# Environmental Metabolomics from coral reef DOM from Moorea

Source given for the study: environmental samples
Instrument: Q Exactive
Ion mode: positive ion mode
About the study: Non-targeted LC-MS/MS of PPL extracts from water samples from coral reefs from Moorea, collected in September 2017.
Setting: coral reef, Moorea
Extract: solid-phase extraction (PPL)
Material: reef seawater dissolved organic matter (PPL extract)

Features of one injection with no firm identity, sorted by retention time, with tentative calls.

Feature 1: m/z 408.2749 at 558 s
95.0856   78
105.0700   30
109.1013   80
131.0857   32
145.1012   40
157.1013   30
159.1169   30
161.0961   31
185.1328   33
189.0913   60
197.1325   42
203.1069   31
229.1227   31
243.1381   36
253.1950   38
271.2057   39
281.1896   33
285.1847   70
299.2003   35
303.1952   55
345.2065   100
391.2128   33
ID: Small ions: 159.1169 C12H15+, 157.1013 C12H13+, 145.1012 C11H13+, 131.0857 C10H11+, 109.1013 C8H13+, 105.0700 C8H9+, 95.0856 C7H11+. No confident formula. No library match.

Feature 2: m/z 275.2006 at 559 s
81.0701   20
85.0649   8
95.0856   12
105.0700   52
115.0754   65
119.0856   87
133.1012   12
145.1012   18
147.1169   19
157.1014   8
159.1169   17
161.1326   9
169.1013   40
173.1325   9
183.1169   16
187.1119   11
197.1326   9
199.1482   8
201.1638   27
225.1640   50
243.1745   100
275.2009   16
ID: Small ions: 173.1325 C13H17+, 161.1326 C12H17+, 159.1169 C12H15+, 157.1014 C12H13+, 147.1169 C11H15+, 145.1012 C11H13+, 133.1012 C10H13+, 119.0856 C9H11+, 115.0754 C6H11O2+, 105.0700 C8H9+, 95.0856 C7H11+, 85.0649 C5H9O+, 81.0701 C6H9+. No confident formula. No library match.

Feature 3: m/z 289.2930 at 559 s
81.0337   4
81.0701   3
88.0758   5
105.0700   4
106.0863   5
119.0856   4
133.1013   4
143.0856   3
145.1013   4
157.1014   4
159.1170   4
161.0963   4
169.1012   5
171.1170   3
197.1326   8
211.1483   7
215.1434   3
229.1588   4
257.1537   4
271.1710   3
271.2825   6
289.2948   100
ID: Small ions: 88.0758 C4H10NO+, 81.0701 C6H9+, 81.0337 C5H5O+. No confident formula. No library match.

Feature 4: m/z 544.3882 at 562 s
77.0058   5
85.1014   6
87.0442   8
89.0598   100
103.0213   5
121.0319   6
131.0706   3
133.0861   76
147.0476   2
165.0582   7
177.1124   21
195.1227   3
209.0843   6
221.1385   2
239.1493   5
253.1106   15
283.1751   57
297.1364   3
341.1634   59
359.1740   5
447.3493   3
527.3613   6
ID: Small ions: 133.0861 C6H13O3+, 89.0598 C4H9O2+, 87.0442 C4H7O2+, 85.1014 C6H13+. Commonly read as 133.0861 (polyethylene glycol unit), 89.0598 (polyethylene glycol unit), though other structures fit. No confident formula. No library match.

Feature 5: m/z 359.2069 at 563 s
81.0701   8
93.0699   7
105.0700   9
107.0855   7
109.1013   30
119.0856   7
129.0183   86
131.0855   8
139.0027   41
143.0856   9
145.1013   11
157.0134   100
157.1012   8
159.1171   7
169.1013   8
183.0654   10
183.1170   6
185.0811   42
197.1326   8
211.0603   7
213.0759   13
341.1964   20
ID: Small ions: 159.1171 C12H15+, 157.1012 C12H13+, 145.1013 C11H13+, 143.0856 C11H11+, 131.0855 C10H11+, 119.0856 C9H11+, 109.1013 C8H13+, 107.0855 C8H11+, 105.0700 C8H9+, 93.0699 C7H9+, 81.0701 C6H9+. No confident formula. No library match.

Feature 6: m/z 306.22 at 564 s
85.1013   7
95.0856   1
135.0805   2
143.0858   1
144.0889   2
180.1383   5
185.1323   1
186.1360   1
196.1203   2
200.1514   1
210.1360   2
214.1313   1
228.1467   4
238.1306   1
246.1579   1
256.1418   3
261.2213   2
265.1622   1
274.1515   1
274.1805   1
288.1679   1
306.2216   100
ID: Small ions: 143.0858 C11H11+, 95.0856 C7H11+, 85.1013 C6H13+. No confident formula. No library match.

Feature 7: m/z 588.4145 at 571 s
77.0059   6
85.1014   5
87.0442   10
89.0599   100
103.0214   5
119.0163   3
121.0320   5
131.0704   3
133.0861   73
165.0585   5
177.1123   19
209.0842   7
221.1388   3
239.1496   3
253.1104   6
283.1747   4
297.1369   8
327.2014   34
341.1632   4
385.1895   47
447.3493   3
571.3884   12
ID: Small ions: 133.0861 C6H13O3+, 89.0599 C4H9O2+, 87.0442 C4H7O2+. Commonly read as 133.0861 (polyethylene glycol unit), 89.0599 (polyethylene glycol unit), though other structures fit. No confident formula. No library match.

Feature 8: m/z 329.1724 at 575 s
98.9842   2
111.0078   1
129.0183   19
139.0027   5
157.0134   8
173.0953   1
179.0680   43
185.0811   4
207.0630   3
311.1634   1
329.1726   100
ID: No confident formula. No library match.

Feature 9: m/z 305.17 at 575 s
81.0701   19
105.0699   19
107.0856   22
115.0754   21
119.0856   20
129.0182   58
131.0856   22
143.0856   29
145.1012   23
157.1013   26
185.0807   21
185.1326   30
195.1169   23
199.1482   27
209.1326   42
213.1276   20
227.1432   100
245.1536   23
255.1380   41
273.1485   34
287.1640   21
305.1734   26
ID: Small ions: 157.1013 C12H13+, 145.1012 C11H13+, 143.0856 C11H11+, 131.0856 C10H11+, 119.0856 C9H11+, 115.0754 C6H11O2+, 107.0856 C8H11+, 105.0699 C8H9+, 81.0701 C6H9+. No confident formula. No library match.

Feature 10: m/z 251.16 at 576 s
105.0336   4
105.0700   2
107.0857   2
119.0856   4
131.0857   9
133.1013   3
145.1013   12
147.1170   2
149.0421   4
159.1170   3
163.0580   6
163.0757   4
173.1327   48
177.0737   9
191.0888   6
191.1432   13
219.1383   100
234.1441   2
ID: No confident formula. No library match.

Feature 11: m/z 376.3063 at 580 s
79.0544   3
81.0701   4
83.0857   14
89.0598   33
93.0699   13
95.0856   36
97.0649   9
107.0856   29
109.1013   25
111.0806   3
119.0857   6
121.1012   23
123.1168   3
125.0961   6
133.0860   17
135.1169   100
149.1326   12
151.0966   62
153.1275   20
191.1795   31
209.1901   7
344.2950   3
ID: Small ions: 153.1275 C10H17O+, 149.1326 C11H17+, 135.1169 C10H15+, 133.0860 C6H13O3+, 125.0961 C8H13O+, 121.1012 C9H13+, 119.0857 C9H11+, 109.1013 C8H13+, 107.0856 C8H11+, 97.0649 C6H9O+, 95.0856 C7H11+, 93.0699 C7H9+, 89.0598 C4H9O2+, 83.0857 C6H11+. Commonly read as 133.0860 (polyethylene glycol unit), 89.0598 (polyethylene glycol unit), though other structures fit. No confident formula. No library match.

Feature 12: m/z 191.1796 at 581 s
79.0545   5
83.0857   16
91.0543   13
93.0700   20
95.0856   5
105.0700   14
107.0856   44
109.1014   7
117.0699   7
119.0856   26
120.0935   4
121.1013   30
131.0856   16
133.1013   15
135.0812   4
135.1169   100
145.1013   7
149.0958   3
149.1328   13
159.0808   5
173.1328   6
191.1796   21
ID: Small ions: 149.1328 C11H17+, 135.1169 C10H15+, 133.1013 C10H13+, 121.1013 C9H13+, 119.0856 C9H11+, 109.1014 C8H13+, 107.0856 C8H11+, 105.0700 C8H9+, 95.0856 C7H11+, 93.0700 C7H9+, 91.0543 C7H7+, 83.0857 C6H11+, 79.0545 C6H7+. No confident formula. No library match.

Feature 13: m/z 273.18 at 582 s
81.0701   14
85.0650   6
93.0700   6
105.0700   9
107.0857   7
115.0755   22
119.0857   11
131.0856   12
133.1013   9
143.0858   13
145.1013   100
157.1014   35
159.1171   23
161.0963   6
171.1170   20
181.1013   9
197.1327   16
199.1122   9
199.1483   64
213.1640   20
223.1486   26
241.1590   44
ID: Small ions: 115.0755 C6H11O2+, 107.0857 C8H11+, 93.0700 C7H9+, 85.0650 C5H9O+, 81.0701 C6H9+. No confident formula. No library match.

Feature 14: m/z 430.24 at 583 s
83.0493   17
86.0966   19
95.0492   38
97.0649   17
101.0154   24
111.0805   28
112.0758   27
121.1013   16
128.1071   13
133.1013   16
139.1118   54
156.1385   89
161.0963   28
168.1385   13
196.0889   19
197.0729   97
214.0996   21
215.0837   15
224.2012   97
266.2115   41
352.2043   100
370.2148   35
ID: Small ions: 168.1385 C10H18NO+, 156.1385 C9H18NO+, 139.1118 C9H15O+, 133.1013 C10H13+, 128.1071 C7H14NO+, 121.1013 C9H13+, 112.0758 C6H10NO+, 111.0805 C7H11O+, 97.0649 C6H9O+, 95.0492 C6H7O+, 86.0966 C5H12N+, 83.0493 C5H7O+. Commonly read as 86.0966 (leucine or isoleucine immonium), though other structures fit. No confident formula. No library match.

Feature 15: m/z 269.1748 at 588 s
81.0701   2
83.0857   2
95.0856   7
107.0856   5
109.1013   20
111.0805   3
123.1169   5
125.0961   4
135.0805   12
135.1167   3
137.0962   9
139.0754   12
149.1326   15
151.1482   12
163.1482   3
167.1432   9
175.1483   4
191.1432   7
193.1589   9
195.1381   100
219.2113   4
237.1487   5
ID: Small ions: 167.1432 C11H19O+, 151.1482 C11H19+, 149.1326 C11H17+, 137.0962 C9H13O+, 135.0805 C9H11O+, 123.1169 C9H15+, 109.1013 C8H13+, 95.0856 C7H11+. No confident formula. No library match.

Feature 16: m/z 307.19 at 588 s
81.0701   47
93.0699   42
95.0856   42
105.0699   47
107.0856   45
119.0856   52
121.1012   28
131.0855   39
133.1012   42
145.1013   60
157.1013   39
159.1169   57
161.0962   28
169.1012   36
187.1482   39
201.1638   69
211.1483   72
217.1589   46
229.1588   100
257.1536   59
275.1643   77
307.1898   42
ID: Small ions: 159.1169 C12H15+, 157.1013 C12H13+, 145.1013 C11H13+, 133.1012 C10H13+, 131.0855 C10H11+, 121.1012 C9H13+, 119.0856 C9H11+, 107.0856 C8H11+, 105.0699 C8H9+, 95.0856 C7H11+, 93.0699 C7H9+, 81.0701 C6H9+. No confident formula. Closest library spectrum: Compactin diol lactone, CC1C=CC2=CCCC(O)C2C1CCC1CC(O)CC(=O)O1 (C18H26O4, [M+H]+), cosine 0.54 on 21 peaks; too weak to name it.

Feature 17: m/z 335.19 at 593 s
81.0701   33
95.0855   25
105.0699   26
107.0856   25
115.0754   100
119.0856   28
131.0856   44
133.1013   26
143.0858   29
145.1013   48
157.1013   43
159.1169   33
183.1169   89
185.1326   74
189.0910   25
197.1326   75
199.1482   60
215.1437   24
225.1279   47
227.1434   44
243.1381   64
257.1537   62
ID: Small ions: 159.1169 C12H15+, 157.1013 C12H13+, 145.1013 C11H13+, 143.0858 C11H11+, 133.1013 C10H13+, 131.0856 C10H11+, 119.0856 C9H11+, 115.0754 C6H11O2+, 107.0856 C8H11+, 105.0699 C8H9+, 95.0855 C7H11+, 81.0701 C6H9+. No confident formula. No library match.

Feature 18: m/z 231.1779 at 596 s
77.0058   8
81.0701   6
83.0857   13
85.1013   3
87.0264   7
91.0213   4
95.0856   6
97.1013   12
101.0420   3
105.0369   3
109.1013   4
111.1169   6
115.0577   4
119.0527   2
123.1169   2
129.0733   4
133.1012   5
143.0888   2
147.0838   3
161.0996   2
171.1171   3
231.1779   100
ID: Small ions: 111.1169 C8H15+, 97.1013 C7H13+, 85.1013 C6H13+, 83.0857 C6H11+. No confident formula. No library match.

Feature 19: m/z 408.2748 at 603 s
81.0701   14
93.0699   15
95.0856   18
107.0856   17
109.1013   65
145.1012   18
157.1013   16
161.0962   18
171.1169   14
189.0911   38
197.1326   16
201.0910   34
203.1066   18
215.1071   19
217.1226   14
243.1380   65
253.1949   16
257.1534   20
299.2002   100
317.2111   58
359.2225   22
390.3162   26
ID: Small ions: 171.1169 C13H15+, 157.1013 C12H13+, 145.1012 C11H13+, 109.1013 C8H13+, 107.0856 C8H11+, 95.0856 C7H11+, 93.0699 C7H9+, 81.0701 C6H9+. No confident formula. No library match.

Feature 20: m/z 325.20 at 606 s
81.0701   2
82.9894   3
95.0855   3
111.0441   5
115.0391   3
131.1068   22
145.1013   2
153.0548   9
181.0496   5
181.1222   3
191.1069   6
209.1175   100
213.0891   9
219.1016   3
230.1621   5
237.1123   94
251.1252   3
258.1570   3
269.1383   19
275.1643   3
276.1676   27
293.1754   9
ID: Small ions: 153.0548 C8H9O3+, 131.1068 C7H15O2+. No confident formula. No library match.

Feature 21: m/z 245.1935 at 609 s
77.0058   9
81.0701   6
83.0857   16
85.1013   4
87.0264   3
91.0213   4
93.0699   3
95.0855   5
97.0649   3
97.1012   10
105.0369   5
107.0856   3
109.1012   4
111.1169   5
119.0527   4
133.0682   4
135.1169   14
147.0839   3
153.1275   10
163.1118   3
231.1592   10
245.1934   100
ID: Small ions: 111.1169 C8H15+, 97.1012 C7H13+, 85.1013 C6H13+, 83.0857 C6H11+. No confident formula. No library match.

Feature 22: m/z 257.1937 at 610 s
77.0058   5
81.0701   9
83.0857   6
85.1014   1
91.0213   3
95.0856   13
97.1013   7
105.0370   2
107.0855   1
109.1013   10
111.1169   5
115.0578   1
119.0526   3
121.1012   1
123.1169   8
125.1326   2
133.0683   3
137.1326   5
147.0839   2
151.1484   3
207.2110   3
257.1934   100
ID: Small ions: 151.1484 C11H19+, 137.1326 C10H17+, 125.1326 C9H17+, 123.1169 C9H15+, 111.1169 C8H15+, 109.1013 C8H13+, 97.1013 C7H13+, 95.0856 C7H11+, 85.1014 C6H13+, 83.0857 C6H11+, 81.0701 C6H9+. No confident formula. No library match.
